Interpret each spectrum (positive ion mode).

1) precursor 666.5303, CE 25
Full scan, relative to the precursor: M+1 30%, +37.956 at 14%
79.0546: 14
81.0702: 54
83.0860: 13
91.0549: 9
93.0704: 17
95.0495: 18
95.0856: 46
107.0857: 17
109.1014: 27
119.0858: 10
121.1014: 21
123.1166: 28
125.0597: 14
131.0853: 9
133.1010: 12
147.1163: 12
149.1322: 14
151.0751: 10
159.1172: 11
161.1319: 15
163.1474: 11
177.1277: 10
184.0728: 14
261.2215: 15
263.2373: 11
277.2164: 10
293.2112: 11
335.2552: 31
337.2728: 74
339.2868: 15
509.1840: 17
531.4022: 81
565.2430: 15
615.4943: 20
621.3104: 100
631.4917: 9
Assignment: Low-mass fragments fit 159.1172 C12H15+, 149.1322 C11H17+, 147.1163 C11H15+, 133.1010 C10H13+, 131.0853 C10H11+, 125.0597 C7H9O2+, 123.1166 C9H15+, 121.1014 C9H13+, 119.0858 C9H11+, 109.1014 C8H13+, 107.0857 C8H11+, 95.0856 C7H11+, 95.0495 C6H7O+, 93.0704 C7H9+, 91.0549 C7H7+, 83.0860 C6H11+, 81.0702 C6H9+, 79.0546 C6H7+. No formula scored well. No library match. Elutes at 6.7 min.

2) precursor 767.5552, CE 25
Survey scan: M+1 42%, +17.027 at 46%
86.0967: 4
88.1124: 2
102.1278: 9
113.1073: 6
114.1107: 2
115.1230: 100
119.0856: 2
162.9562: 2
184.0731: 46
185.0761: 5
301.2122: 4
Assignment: Low-mass fragments fit 115.1230 C6H15N2+, 113.1073 C6H13N2+, 102.1278 C6H16N+. No formula scored well. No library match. Elutes at 6.8 min.

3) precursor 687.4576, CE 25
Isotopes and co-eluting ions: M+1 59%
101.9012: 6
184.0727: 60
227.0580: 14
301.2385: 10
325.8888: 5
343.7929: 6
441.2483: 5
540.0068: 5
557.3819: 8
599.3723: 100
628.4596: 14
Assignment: Tentative formulas, best first: C39H63N2O8+ (score 0.10, explains 78%). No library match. Elutes at 6.8 min.

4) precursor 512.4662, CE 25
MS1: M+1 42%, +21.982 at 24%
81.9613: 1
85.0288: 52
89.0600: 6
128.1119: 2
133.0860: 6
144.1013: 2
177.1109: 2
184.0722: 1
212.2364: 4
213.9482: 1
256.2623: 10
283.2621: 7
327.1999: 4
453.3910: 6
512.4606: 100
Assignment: Low-mass fragments fit 133.0860 C6H13O3+, 89.0600 C4H9O2+, 85.0288 C4H5O2+. No formula scored well. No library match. Elutes at 6.8 min.

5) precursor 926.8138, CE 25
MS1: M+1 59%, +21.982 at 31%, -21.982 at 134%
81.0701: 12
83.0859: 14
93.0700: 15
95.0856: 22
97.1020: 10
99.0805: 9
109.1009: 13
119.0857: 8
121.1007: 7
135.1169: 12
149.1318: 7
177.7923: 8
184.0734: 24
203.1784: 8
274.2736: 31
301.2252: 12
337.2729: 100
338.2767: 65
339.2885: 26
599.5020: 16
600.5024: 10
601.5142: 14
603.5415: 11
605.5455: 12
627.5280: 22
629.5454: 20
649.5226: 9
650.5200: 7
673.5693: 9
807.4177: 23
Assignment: Ion formula probably C59H108NO6+. Elutes at 6.8 min.
Peak formulas, by exact mass: 81.0701 C6H9+; 83.0859 C6H11+; 93.0700 C7H9+; 95.0856 C7H11+; 97.1020 C7H13+; 99.0805 C6H11O+; 109.1009 C8H13+; 119.0857 C9H11+; 121.1007 C9H13+; 135.1169 C10H15+; 149.1318 C11H17+; 184.0734 C9H12O4+•; 274.2736 C16H36NO2+; 337.2729 C21H37O3+; 339.2885 C21H39O3+; 599.5020 C39H67O4+; 600.5024 C38H66NO4+

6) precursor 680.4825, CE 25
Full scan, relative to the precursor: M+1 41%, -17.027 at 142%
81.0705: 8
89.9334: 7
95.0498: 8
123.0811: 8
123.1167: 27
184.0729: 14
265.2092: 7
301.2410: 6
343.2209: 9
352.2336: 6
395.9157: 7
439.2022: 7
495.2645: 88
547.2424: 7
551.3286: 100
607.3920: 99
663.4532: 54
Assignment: Likely Tris(2,4-di-tert-butylphenyl)phosphate, CC(C)(C)c1ccc(OP(=O)(Oc2ccc(C(C)(C)C)cc2C(C)(C)C)Oc2ccc(C(C)(C)C)cc2C(C)(C)C)c(C(C)(C)C)c1 or a close isomer (C42H63O4P, [M+NH4]+). Elutes at 6.8 min.
Peak formulas, by exact mass: 81.0705 C6H9+; 95.0498 C6H7O+; 123.0811 C8H11O+; 123.1167 C9H15+; 184.0729 C5H15NO4P+; 439.2022 C26H32O4P+; 495.2645 C30H40O4P+; 551.3286 C34H48O4P+; 607.3920 C38H56O4P+; 663.4532 C42H64O4P+
Candidates for C42H63O4P [M+NH4]+, with the chance of each: Tris(2,4-di-tert-butylphenyl)phosphate, CC(C)(C)c1ccc(OP(=O)(Oc2ccc(C(C)(C)C)cc2C(C)(C)C)Oc2ccc(C(C)(C)C)cc2C(C)(C)C)c(C(C)(C)C)c1, p=35%; tris(3,5-ditert-butylphenyl) phosphate, CC(C)(C)c1cc(OP(=O)(Oc2cc(C(C)(C)C)cc(C(C)(C)C)c2)Oc2cc(C(C)(C)C)cc(C(C)(C)C)c2)cc(C(C)(C)C)c1, p=4%; something else, p=61%

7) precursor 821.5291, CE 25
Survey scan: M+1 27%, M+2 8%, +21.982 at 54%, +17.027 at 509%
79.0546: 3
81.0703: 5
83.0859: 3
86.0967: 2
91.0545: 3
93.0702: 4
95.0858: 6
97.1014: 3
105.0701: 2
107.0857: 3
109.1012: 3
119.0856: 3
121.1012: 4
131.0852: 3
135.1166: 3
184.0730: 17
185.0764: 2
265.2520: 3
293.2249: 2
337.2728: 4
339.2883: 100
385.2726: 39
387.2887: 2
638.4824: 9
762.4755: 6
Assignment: Ion formula probably C46H78O10P+. Elutes at 6.8 min.

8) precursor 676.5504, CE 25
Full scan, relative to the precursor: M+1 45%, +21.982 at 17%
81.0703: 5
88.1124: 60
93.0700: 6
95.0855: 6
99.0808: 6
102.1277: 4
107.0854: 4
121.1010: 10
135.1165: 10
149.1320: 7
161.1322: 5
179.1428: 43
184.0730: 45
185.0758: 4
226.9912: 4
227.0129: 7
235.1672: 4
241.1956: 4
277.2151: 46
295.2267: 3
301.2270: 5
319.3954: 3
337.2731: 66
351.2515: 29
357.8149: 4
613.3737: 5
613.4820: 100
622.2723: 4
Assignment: Low-mass fragments fit 135.1165 C10H15+, 121.1010 C9H13+, 99.0808 C6H11O+, 95.0855 C7H11+, 93.0700 C7H9+, 88.1124 C5H14N+, 81.0703 C6H9+. No formula scored well. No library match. Elutes at 6.9 min.

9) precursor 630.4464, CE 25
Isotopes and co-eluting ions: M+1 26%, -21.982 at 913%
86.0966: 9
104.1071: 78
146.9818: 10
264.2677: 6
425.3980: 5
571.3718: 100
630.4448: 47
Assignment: Probably LPC 24:0, C32H66NO7P, as [M+Na]+. Elutes at 6.9 min.
Peak formulas, by exact mass: 86.0966 C5H12N+; 104.1071 C5H14NO+; 146.9818 C2H5NaO4P+; 264.2677 C16H35NNa+; 425.3980 C27H53O3+; 571.3718 C29H57NaO7P+; 630.4448 C32H66NNaO7P+ (precursor)

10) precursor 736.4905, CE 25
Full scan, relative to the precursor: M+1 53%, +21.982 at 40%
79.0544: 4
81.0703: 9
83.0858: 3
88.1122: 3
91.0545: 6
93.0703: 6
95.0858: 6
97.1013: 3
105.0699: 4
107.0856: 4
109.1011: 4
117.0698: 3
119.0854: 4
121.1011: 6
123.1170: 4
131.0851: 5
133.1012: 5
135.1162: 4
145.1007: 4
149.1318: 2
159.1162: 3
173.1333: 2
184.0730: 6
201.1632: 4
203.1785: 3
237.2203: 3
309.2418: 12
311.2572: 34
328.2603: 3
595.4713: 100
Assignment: Composition C41H71NO8P+; not identified further. Elutes at 7.1 min.

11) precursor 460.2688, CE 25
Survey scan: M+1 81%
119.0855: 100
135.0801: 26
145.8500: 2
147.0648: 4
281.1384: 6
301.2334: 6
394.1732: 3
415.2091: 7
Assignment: Low-mass fragments fit 119.0855 C9H11+. No formula scored well. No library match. Elutes at 7.2 min.

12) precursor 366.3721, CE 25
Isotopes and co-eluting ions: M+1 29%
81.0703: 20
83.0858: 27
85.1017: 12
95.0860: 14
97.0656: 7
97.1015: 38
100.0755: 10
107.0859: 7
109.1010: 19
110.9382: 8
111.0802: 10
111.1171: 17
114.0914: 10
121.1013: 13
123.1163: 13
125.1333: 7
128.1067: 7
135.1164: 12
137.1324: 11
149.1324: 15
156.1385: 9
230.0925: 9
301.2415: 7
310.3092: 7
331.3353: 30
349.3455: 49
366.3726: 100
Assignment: Tentatively the lipid FA 24:1 amide (C24H47NO, [M+H]+). Elutes at 7.2 min.
Peak formulas, by exact mass: 81.0703 C6H9+; 83.0858 C6H11+; 85.1017 C6H13+; 95.0860 C7H11+; 97.0656 C6H9O+; 97.1015 C7H13+; 100.0755 C5H10NO+; 107.0859 C8H11+; 109.1010 C8H13+; 111.0802 C7H11O+; 111.1171 C8H15+; 114.0914 C6H12NO+; 121.1013 C9H13+; 123.1163 C9H15+; 125.1333 C9H17+; 128.1067 C7H14NO+; 135.1164 C10H15+; 137.1324 C10H17+; 149.1324 C11H17+; 156.1385 C9H18NO+; 331.3353 C24H43+; 349.3455 C24H45O+; 366.3726 C24H48NO+ (precursor)

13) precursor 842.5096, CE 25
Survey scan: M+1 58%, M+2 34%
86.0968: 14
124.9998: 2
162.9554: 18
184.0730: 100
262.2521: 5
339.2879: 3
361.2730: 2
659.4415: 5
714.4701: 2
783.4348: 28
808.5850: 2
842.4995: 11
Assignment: Probably PC 38:7, C46H78NO8P, as [M+K]+. This ion alone may not settle the call. Elutes at 7.3 min.
Peak formulas, by exact mass: 86.0968 C5H12N+; 162.9554 C2H5KO4P+; 659.4415 C34H69KO7P+; 783.4348 C43H69KO8P+

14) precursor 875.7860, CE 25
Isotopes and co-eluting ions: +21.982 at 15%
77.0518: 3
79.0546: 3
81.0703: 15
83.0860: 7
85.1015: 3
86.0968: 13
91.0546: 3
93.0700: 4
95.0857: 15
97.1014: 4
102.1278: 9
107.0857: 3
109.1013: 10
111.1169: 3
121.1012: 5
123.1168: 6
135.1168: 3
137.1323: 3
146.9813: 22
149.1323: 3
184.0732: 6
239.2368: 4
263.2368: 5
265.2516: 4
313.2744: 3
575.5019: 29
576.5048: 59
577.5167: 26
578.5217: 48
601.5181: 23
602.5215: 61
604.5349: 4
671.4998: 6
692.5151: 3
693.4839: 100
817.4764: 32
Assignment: Composition C55H104NO6+; not identified further. What was isolated is the M+1 isotope of that ion. Elutes at 7.3 min.

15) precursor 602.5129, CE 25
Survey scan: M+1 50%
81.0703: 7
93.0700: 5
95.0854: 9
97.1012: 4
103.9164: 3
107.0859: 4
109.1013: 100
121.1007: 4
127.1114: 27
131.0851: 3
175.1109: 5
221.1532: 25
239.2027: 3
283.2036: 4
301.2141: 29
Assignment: Low-mass fragments fit 109.1013 C8H13+, 95.0854 C7H11+, 93.0700 C7H9+, 81.0703 C6H9+. No formula scored well. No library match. Elutes at 7.4 min.

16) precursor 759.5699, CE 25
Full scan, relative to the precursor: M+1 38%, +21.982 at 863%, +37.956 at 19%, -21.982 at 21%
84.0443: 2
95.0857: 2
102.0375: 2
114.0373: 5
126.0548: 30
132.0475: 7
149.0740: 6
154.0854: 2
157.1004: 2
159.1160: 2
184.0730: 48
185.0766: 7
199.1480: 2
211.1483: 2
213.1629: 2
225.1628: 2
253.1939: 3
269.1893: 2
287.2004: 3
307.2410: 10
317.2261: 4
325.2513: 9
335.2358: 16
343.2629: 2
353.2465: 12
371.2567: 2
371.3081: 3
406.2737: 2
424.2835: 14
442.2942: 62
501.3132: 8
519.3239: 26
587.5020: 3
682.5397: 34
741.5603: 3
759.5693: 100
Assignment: Probably PC 34:2, C42H80NO8P, as [M+H]+. What was isolated is the M+1 isotope of that ion. Elutes at 7.5 min.

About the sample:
Instrument: Thermo Q Exactive Plus Orbitrap
Run type: pooled QC
Method: positive mode, reversed phase C18
This injection: material: Liver; chromatography: Reversed phase; ACQUITY UPLC CSH C18 (100 x 2.1mm,1.7um)
Dataset: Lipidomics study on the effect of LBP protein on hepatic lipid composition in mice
